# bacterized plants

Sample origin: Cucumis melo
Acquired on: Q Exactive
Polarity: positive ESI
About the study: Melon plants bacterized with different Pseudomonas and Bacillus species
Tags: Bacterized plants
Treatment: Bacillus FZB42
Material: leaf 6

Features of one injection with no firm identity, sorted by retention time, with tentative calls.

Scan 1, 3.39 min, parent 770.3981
85.0287 50 = C4H5O2+
95.0496 78 = C6H7O+
127.0390 116 = C6H7O3+
173.0968 75 = C12H13O+
202.7813 52
233.1162 56
259.7287 58
275.1266 61
513.2847 999 = C30H41O7+
573.3038 101 = C32H45O9+ loss of C6H15NO6
What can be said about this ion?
C38H60NO15+; most likely C38H56O15 as [M+NH4]+. No structure assigned. A better scan would help confirm this. (p = 0.79)

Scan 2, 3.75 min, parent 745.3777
351.1417 221 = C16H24NaO7+
685.3562 999 = C36H54NaO11+ loss of C2H4O2
745.3778 487 = C38H58NaO13+ precursor
Annotation?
Likely Arvenin II, CC(=O)OC(C)(C)CCC(=O)C(C)(O)C1C(O)CC2(C)C3CC=C4C(CC(OC5OC(CO)C(O)C(O)C5O)C(=O)C4(C)C)C3(C)C(=O)CC12C or a close isomer (C38H58O13, [M+Na]+). (p = 0.79).
Ranked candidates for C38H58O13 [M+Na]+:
Arvenin II, CC(=O)OC(C)(C)CCC(=O)C(C)(O)C1C(O)CC2(C)C3CC=C4C(CC(OC5OC(CO)C(O)C(O)C5O)C(=O)C4(C)C)C3(C)C(=O)CC12C 0.45
none of these 0.55

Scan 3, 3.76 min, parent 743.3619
113.0962 246 = C7H13O+
114.0996 158
173.0967 225 = C12H13O+
215.1062 233 = C14H15O2+
216.1111 144
351.1403 264 = C16H24NaO7+
484.3148 128 = C28H45NaO5+•
486.3192 155 = C26H46O8+•
683.3404 999 = C36H52NaO11+ loss of C2H4O2
743.3653 506 = C38H56NaO13+ precursor
Identity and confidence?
Tentative composition C38H56NaO13+. Class: Steroids and steroid derivatives. (p = 0.59).
Ranked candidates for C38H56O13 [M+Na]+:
Cucurbitacin B 2-O-beta-D-glucoside, CC(=O)OC(C)(C)C=CC(=O)C(C)(O)C1C(O)CC2(C)C3CC=C4C(CC(OC5OC(CO)C(O)C(O)C5O)C(=O)C4(C)C)C3(C)C(=O)CC12C 0.14
none of these 0.86
